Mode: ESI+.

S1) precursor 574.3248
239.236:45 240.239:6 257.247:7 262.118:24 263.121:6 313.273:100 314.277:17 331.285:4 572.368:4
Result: Tentatively the lipid SQMG 16:0 (C25H48O11S, [M+NH4]+). (p = 0.53). Retention time: 9.8 min.
Peak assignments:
  239.236 C16H31O+
  257.247 C16H33O2+
  262.118 C15H18O4+•
  313.273 C19H37O3+

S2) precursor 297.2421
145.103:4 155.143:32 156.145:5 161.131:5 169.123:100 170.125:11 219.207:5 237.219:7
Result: Tentative composition C18H33O3+. (p = 0.51). Retention time: 10.4 min.
Peak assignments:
  155.143 C10H19O+
  161.131 C12H17+
  169.123 C10H17O2+

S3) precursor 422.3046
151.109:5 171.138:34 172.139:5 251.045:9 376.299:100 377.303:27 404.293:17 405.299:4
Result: Losses from the precursor: H2O to 404.293, CH2O2 to 376.299. Retention time: 11.4 min.

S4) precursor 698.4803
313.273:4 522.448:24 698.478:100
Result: Likely formula C36H69NO10 ([M+Na]+, ion C36H69NNaO10+). This ion alone may not settle the call. (p = 0.90). Retention time: 11.8 min.
Peak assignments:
  313.273 C19H37O3+
  522.448 C30H61NNaO4+
  698.478 C36H69NNaO10+ precursor

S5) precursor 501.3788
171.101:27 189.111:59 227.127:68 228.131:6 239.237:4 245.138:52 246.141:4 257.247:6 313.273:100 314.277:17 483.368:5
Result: Tentative composition C28H53O7+. Retention time: 10.4 min.
Peak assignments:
  171.101 C9H15O3+
  189.111 C9H17O4+
  227.127 C12H19O4+
  239.237 C16H31O+
  245.138 C12H21O5+
  257.247 C16H33O2+
  313.273 C19H37O3+
  483.368 C28H51O6+ (H2O lost)

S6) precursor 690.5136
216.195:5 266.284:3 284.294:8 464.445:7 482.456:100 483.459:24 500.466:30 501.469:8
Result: Likely the lipid HexCer 31:1;O4 (C37H71NO10, [M+H]+). (p = 0.76). Retention time: 11.8 min.
Peak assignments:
  216.195 C12H26NO2+
  284.294 C18H38NO+
  464.445 C30H58NO2+
  482.456 C30H60NO3+
  500.466 C30H62NO4+

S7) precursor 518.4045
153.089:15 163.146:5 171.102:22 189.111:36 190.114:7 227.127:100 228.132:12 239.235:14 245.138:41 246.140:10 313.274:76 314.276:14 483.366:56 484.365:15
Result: Tentative composition C28H56NO7+. Retention time: 11.1 min.
Peak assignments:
  171.102 C9H15O3+
  189.111 C9H17O4+
  227.127 C12H19O4+
  239.235 C16H31O+
  245.138 C12H21O5+
  313.274 C19H37O3+
  483.366 C28H51O6+ (H2O + NH3 lost)

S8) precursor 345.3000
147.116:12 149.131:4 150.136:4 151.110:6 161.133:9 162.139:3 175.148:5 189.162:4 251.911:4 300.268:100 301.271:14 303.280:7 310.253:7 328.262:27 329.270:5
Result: Tentative composition C20H41O4+. This ion alone may not settle the call. Retention time: 10.6 min.

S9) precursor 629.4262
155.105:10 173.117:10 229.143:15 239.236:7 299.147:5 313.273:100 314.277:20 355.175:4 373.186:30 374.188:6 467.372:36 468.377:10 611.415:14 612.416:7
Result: Tentative composition C34H61O10+. Retention time: 10.8 min.
Peak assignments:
  155.105 C9H15O2+
  173.117 C9H17O3+
  229.143 C12H21O4+
  239.236 C16H31O+
  299.147 C15H23O6+
  313.273 C19H37O3+
  373.186 C18H29O8+
  467.372 C28H51O5+
  611.415 C34H59O9+ (H2O lost)

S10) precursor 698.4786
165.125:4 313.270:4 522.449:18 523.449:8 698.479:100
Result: Likely formula C36H69NO10 ([M+Na]+, ion C36H69NNaO10+). This ion alone may not settle the call. (p = 0.82). Retention time: 11.7 min.
Peak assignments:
  165.125 C9H18NaO+
  698.479 C36H69NNaO10+ precursor

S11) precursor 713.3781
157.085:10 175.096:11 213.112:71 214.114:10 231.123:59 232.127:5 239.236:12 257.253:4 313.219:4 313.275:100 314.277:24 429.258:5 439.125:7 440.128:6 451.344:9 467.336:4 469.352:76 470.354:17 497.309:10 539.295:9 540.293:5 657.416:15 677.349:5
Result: Tentative composition C33H61O14S+. This ion alone may not settle the call. (p = 0.88). Retention time: 10.4 min.
Peak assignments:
  157.085 C8H13O3+
  175.096 C8H15O4+
  213.112 C11H17O4+
  231.123 C11H19O5+
  239.236 C16H31O+
  313.219 C18H33O2S+
  439.125 C17H27O11S+
  451.344 C24H51O5S+
  467.336 C27H47O6+
  469.352 C27H49O6+
  497.309 C27H45O8+

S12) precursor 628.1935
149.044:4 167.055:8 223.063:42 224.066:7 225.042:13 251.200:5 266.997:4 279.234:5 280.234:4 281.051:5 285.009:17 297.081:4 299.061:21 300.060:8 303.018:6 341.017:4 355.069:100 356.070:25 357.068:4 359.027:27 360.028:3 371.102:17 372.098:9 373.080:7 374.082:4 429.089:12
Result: Likely siloxane background ion. (p = 0.95). Retention time: 11.2 min.

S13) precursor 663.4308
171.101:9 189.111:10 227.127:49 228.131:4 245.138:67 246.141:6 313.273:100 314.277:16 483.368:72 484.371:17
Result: Likely formula C34H62O12 ([M+H]+, ion C34H63O12+). (p = 0.80). Retention time: 10.4 min.
Peak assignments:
  171.101 C9H15O3+
  189.111 C9H17O4+
  227.127 C12H19O4+
  245.138 C12H21O5+
  313.273 C19H37O3+
  483.368 C28H51O6+

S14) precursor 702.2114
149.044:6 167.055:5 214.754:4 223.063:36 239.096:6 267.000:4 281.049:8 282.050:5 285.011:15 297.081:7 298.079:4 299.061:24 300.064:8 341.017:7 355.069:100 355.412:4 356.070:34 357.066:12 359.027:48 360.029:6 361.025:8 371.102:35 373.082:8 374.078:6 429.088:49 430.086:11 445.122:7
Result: Likely siloxane background ion. (p = 0.95). Retention time: 11.6 min.

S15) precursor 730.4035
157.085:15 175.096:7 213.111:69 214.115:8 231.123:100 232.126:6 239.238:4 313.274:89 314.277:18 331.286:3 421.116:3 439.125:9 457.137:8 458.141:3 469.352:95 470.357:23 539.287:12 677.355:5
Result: Tentatively the lipid SQDG 24:1;O2 (C33H60O14S, [M+NH4]+). (p = 0.66). Retention time: 10.4 min.
Peak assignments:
  157.085 C8H13O3+
  175.096 C8H15O4+
  213.111 C11H17O4+
  231.123 C11H19O5+
  313.274 C19H37O3+
  457.137 C17H29O12S+
  469.352 C27H49O6+
  539.287 C25H47O10S+
  677.355 C33H57O12S+ (2 H2O + NH3 lost)

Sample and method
Source: Synechococcus sp.
Acquired on: maXis
Study design: Interlaboratory ring trial of non-targeted LC-MS/MS of dissolved organic matter (DOM) from seawater and a cyanobacterial (algal) extract. Samples were mixed in predefined proportions and spiked with standards, then analysed in many laboratories to test comparability of data.
Material: algae extract only (Synechococcus)
Method: positive mode, MS2, maXis
Extract: PPL solid phase extract in 50% methanol
Project: DOM LCMS Interlab Ring Trial - Lab 10
